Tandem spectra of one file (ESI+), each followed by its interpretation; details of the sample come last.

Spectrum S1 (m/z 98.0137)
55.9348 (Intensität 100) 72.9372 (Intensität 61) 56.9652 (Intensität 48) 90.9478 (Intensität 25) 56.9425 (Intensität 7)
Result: Reads as inorganic or metal-containing ion. tR 41 s.

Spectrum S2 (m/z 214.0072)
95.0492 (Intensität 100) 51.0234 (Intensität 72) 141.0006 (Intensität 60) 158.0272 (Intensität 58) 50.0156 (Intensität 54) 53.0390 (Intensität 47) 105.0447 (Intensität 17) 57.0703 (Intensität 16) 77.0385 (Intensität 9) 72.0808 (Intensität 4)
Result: Not annotated. tR 42 s.

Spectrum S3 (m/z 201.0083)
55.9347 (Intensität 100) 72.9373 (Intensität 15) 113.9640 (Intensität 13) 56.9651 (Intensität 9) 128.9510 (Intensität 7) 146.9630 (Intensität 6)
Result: Reads as inorganic or metal-containing ion. tR 42 s.

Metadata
Species: Homo sapiens
Acquired on: Q Exactive
Clinical group: first episode psychosis
Material: plasma
Study: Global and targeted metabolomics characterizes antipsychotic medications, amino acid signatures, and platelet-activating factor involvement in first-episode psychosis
